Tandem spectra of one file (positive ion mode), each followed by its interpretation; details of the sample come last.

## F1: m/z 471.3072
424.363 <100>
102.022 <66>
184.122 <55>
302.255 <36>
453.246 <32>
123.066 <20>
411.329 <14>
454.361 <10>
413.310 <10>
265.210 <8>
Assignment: Ion C24H43N2O7+, likely [M+H]+ of C24H42N2O7; structure open. This scan alone may not settle the call. (p = 0.74). It comes off at 508 s.
Annotated peaks: 123.066 C4H11O4+ | 265.210 C12H29N2O4+

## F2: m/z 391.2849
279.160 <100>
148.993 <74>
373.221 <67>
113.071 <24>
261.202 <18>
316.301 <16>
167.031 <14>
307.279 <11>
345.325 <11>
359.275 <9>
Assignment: Ion formula probably C24H39O4+. It comes off at 520 s.

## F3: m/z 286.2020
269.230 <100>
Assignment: Ion formula C15H28NO4+; adduct and structure open. This scan alone may not settle the call. Much of the strong signal is not assigned to this ion. It comes off at 524 s.

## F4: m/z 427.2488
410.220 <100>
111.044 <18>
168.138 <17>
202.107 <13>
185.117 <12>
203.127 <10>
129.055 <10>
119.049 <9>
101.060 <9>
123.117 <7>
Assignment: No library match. No confident formula. Precursor loses NH3 to 410.220. Low-mass fragments fit 123.117 C9H15+. It comes off at 531 s.

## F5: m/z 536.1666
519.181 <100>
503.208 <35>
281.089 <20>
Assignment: Likely siloxane background ion. This scan alone may not settle the call. (p = 0.93). It comes off at 546 s.

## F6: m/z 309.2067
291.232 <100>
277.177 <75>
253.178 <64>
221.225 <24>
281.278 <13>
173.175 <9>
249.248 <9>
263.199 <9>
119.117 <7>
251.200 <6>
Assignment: Ion formula C18H29O4+; adduct and structure open. This scan alone may not settle the call. Much of the strong signal is not assigned to this ion. It comes off at 551 s.

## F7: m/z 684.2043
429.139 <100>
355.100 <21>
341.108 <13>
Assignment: Likely siloxane background ion. This scan alone may not settle the call. (p = 0.93). It comes off at 552 s.

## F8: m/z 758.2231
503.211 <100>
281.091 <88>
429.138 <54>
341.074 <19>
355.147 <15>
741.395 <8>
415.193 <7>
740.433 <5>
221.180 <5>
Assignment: Likely siloxane background ion. This scan alone may not settle the call. (p = 0.93). It comes off at 553 s.

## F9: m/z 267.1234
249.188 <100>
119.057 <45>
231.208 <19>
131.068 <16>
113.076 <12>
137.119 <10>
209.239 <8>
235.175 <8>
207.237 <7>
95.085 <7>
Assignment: Ion formula probably C14H19O5+. This scan alone may not settle the call. Much of the strong signal is not assigned to this ion. It comes off at 554 s.

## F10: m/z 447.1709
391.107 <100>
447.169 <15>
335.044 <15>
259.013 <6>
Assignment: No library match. Ranked ion formulas (unconfirmed): C29H23N2O3+, score 0.12. Precursor loses C4H8 to 391.107. It comes off at 555 s.

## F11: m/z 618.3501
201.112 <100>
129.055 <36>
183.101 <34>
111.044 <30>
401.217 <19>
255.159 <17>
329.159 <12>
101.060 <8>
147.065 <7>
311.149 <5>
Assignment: Likely (AA-BD)3 cyclic, O=C1CCCCC(=O)OCCCCOC(=O)CCCCC(=O)OCCCCOC(=O)CCCCC(=O)OCCCCO1 (C30H48O12, [M+NH4]+). (p = 0.82). It comes off at 556 s.
Chance of each structure for C30H48O12 [M+NH4]+: (AA-BD)3 cyclic, O=C1CCCCC(=O)OCCCCOC(=O)CCCCC(=O)OCCCCOC(=O)CCCCC(=O)OCCCCO1 0.82 | none of these 0.18
Annotated peaks: 101.060 C5H9O2+ | 111.044 C6H7O2+ | 129.055 C6H9O3+ | 147.065 C6H11O4+ | 183.101 C10H15O3+ | 201.112 C10H17O4+ | 255.159 C14H23O4+ | 311.149 C16H23O6+ | 329.159 C16H25O7+ | 401.217 C20H33O8+

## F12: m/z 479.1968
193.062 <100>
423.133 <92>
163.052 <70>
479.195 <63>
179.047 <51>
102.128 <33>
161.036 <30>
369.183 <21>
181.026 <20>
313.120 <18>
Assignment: Ion formula probably C21H37O8P2+. (p = 0.63). It comes off at 563 s.
Annotated peaks: 161.036 C6H10O3P+ | 163.052 C6H12O3P+ | 179.047 C6H12O4P+ | 181.026 C5H10O5P+ | 193.062 C7H14O4P+ | 313.120 C15H22O5P+ | 369.183 C19H30O5P+ | 423.133 C17H29O8P2+ (loss of C4H8) | 479.195 precursor

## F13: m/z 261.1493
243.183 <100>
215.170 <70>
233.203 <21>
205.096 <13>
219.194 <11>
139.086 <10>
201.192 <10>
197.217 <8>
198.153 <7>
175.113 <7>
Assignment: Ion formula C16H21O3+; adduct and structure open. This scan alone may not settle the call. Much of the strong signal is not assigned to this ion. It comes off at 579 s.

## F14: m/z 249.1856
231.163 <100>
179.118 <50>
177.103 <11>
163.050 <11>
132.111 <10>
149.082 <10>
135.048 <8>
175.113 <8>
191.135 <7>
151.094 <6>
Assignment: Ion formula C16H25O2+; adduct and structure open. This scan alone may not settle the call. Much of the strong signal is not assigned to this ion. It comes off at 593 s.

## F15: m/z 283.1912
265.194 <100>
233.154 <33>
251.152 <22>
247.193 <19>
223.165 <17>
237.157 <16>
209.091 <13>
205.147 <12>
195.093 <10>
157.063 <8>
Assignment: Ion formula probably C16H27O4+. This scan alone may not settle the call. Much of the strong signal is not assigned to this ion. It comes off at 598 s.

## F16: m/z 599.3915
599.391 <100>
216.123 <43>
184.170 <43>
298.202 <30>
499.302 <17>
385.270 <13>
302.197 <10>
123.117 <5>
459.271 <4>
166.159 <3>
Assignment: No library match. No confident formula. Low-mass fragments fit 166.159 C11H20N+, 123.117 C9H15+. It comes off at 599 s.

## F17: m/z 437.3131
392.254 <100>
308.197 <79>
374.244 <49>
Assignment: Ion formula probably C23H41N4O4+. (p = 0.54). It comes off at 602 s.
Annotated peaks: 308.197 C16H26N3O3+ | 374.244 C21H32N3O3+ (loss of C2H9NO) | 392.254 C21H34N3O4+ (loss of C2H7N)

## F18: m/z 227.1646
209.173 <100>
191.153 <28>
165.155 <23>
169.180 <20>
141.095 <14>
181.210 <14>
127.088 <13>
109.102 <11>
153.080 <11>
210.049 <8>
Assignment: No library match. No confident formula. Low-mass fragments fit 109.102 C8H13+. It comes off at 605 s.

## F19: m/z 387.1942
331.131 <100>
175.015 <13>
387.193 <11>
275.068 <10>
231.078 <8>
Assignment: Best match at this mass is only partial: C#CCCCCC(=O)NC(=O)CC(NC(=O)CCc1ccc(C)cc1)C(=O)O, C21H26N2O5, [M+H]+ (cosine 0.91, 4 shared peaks). Ranked ion formulas (unconfirmed): C19H32O6P+, score 0.21. Precursor loses C4H8 to 331.131. It comes off at 608 s.

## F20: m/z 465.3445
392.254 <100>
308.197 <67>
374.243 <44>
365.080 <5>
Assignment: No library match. Ranked ion formulas (unconfirmed): C25H45N4O4+, score 0.09. It comes off at 610 s.

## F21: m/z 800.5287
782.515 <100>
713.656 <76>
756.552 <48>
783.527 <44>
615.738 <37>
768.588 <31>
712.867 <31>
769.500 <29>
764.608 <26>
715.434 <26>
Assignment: Ion formula probably C42H70N7O8+. Another ion of the same compound would help confirm this. Much of the strong signal is not assigned to this ion. It comes off at 612 s.

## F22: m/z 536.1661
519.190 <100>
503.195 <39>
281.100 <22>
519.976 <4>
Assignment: Likely siloxane background ion. This scan alone may not settle the call. (p = 0.93). It comes off at 613 s.

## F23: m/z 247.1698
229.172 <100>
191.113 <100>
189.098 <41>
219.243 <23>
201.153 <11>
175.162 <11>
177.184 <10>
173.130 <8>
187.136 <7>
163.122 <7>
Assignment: Ion formula C16H23O2+; adduct and structure open. This scan alone may not settle the call. Much of the strong signal is not assigned to this ion. It comes off at 618 s.

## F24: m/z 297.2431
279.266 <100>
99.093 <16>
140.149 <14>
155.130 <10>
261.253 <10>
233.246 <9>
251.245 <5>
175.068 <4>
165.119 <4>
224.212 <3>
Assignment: Ion formula C18H33O3+; adduct and structure open. This scan alone may not settle the call. Much of the strong signal is not assigned to this ion. It comes off at 627 s.

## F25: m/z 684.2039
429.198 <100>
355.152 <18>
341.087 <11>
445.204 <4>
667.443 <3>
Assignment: Likely siloxane background ion. This scan alone may not settle the call. (p = 0.93). It comes off at 634 s.

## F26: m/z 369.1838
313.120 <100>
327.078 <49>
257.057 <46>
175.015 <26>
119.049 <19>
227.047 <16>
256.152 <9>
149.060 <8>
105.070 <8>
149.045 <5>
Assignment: Ion formula probably C21H25N2O4+. This scan alone may not settle the call. (p = 0.66). It comes off at 635 s.
Annotated peaks: 105.070 C8H9+ | 119.049 C8H7O+ | 149.060 C9H9O2+ | 227.047 C12H7N2O3+ | 257.057 C13H9N2O4+ | 313.120 C17H17N2O4+ (loss of C4H8)

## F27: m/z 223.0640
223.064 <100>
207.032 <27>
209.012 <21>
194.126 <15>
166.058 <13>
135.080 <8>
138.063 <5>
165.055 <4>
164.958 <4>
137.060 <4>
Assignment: Likely siloxane background ion. This scan alone may not settle the call. (p = 0.93). It comes off at 643 s.

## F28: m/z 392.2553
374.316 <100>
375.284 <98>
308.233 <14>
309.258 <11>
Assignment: Ion formula C21H34N3O4+; adduct and structure open. This scan alone may not settle the call. Much of the strong signal is not assigned to this ion. It comes off at 648 s.

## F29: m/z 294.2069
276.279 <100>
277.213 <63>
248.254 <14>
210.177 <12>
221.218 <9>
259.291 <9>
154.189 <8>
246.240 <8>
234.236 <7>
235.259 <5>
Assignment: Ion formula probably C17H28NO3+. This scan alone may not settle the call. Much of the strong signal is not assigned to this ion. It comes off at 651 s.

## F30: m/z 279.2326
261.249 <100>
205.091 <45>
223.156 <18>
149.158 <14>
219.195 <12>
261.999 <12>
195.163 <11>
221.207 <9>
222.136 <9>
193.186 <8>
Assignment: Ion formula C18H31O2+; adduct and structure open. This scan alone may not settle the call. Much of the strong signal is not assigned to this ion. It comes off at 652 s.

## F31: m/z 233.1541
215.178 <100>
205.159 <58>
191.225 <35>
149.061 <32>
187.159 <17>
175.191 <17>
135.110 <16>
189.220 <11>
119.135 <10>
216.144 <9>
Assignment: Ion formula probably C15H21O2+. Much of the strong signal is not assigned to this ion. It comes off at 655 s.

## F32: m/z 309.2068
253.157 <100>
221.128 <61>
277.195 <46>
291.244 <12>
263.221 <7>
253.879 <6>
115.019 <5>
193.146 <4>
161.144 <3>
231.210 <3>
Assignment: Ion formula C18H29O4+; adduct and structure open. This scan alone may not settle the call. Much of the strong signal is not assigned to this ion. It comes off at 664 s.

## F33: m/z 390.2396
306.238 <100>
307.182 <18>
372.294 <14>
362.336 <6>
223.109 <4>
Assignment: Ion formula probably C21H32N3O4+. This scan alone may not settle the call. Much of the strong signal is not assigned to this ion. It comes off at 666 s.

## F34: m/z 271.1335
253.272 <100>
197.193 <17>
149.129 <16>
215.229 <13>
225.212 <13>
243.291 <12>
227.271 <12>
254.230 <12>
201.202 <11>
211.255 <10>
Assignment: Ion formula C17H19O3+; adduct and structure open. This scan alone may not settle the call. Much of the strong signal is not assigned to this ion. It comes off at 669 s.

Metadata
Organism or sample type: Homo sapiens
MS platform: LTQ Orbitrap Velos
Material: primary lung fibroblasts
Method: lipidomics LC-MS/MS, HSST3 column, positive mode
Treatment: icMERS-CoV infection
Time: 48 h
Dataset: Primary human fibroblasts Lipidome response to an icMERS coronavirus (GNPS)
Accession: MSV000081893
